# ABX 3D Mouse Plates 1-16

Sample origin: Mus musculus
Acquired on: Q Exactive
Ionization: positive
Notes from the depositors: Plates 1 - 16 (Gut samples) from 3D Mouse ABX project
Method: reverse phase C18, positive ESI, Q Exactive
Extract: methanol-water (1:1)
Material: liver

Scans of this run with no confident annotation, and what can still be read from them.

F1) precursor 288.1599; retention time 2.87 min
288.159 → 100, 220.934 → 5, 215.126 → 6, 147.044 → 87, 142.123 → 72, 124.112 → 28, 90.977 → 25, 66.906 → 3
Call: Tentatively Thesinine, O=C(C=Cc1ccc(O)cc1)OCC1CCN2CCCC12 (C17H21NO3, [M+H]+). Class: Cinnamic acids and derivatives.
Chance of each structure for C17H21NO3 [M+H]+: 60% Thesinine, O=C(C=Cc1ccc(O)cc1)OCC1CCN2CCCC12; 40% something else
Peaks: 288.159 precursor; 147.044 C9H7O2+; 142.123 C8H16NO+; 124.112 C8H14N+

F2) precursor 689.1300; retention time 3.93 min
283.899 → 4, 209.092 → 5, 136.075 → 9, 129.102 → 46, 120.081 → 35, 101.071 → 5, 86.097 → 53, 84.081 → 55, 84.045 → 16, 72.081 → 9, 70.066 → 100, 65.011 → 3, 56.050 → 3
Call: Small ions: 129.102 C6H13N2O+, 120.081 C8H10N+, 86.097 C5H12N+, 84.081 C5H10N+, 84.045 C4H6NO+, 72.081 C4H10N+, 70.066 C4H8N+. Tentative formulas, best first: C26H29N2O20+, score 0.22.

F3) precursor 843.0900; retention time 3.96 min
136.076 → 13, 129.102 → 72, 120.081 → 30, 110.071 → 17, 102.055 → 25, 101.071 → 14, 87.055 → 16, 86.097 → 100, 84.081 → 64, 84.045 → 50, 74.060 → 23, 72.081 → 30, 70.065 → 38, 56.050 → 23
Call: Small ions: 136.076 C8H10NO+, 129.102 C6H13N2O+, 120.081 C8H10N+, 110.071 C5H8N3+, 102.055 C4H8NO2+, 101.071 C4H9N2O+, 87.055 C3H7N2O+, 86.097 C5H12N+, 84.081 C5H10N+, 84.045 C4H6NO+, 74.060 C3H8NO+, 72.081 C4H10N+, 70.065 C4H8N+, 56.050 C3H6N+.

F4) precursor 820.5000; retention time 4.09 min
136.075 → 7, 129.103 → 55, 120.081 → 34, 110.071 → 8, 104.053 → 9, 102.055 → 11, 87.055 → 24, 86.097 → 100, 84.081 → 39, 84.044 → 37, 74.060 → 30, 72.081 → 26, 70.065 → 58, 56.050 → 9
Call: Small ions: 129.103 C6H13N2O+, 120.081 C8H10N+, 110.071 C5H8N3+, 102.055 C4H8NO2+, 87.055 C3H7N2O+, 86.097 C5H12N+, 84.081 C5H10N+, 84.044 C4H6NO+, 74.060 C3H8NO+, 72.081 C4H10N+, 70.065 C4H8N+, 56.050 C3H6N+.

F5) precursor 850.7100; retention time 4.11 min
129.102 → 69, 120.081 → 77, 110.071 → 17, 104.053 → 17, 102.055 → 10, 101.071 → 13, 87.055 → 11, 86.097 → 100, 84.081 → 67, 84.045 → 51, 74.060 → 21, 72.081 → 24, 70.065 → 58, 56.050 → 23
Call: Small ions: 129.102 C6H13N2O+, 120.081 C8H10N+, 110.071 C5H8N3+, 102.055 C4H8NO2+, 101.071 C4H9N2O+, 87.055 C3H7N2O+, 86.097 C5H12N+, 84.081 C5H10N+, 84.045 C4H6NO+, 74.060 C3H8NO+, 72.081 C4H10N+, 70.065 C4H8N+, 56.050 C3H6N+.

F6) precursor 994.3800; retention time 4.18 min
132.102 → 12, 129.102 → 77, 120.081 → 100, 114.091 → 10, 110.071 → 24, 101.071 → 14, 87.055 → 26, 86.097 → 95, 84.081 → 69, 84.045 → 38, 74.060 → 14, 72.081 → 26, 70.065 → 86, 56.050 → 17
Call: Small ions: 132.102 C6H14NO2+, 129.102 C6H13N2O+, 120.081 C8H10N+, 114.091 C6H12NO+, 110.071 C5H8N3+, 101.071 C4H9N2O+, 87.055 C3H7N2O+, 86.097 C5H12N+, 84.081 C5H10N+, 84.045 C4H6NO+, 74.060 C3H8NO+, 72.081 C4H10N+, 70.065 C4H8N+, 56.050 C3H6N+.

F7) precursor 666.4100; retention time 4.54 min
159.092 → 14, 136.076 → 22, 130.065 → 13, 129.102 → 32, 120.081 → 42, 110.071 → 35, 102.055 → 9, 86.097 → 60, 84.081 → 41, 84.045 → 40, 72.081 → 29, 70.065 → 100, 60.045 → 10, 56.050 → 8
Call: Small ions: 159.092 C10H11N2+, 136.076 C8H10NO+, 130.065 C9H8N+, 129.102 C6H13N2O+, 120.081 C8H10N+, 110.071 C5H8N3+, 102.055 C4H8NO2+, 86.097 C5H12N+, 84.081 C5H10N+, 84.045 C4H6NO+, 72.081 C4H10N+, 70.065 C4H8N+, 60.045 C2H6NO+, 56.050 C3H6N+.

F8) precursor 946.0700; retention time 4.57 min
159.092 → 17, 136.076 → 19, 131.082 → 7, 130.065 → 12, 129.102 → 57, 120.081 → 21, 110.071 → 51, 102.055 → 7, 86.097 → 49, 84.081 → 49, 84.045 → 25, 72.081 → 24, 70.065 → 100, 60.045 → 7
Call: Small ions: 159.092 C10H11N2+, 136.076 C8H10NO+, 131.082 C5H11N2O2+, 130.065 C9H8N+, 129.102 C6H13N2O+, 120.081 C8H10N+, 110.071 C5H8N3+, 102.055 C4H8NO2+, 86.097 C5H12N+, 84.081 C5H10N+, 84.045 C4H6NO+, 72.081 C4H10N+, 70.065 C4H8N+, 60.045 C2H6NO+.
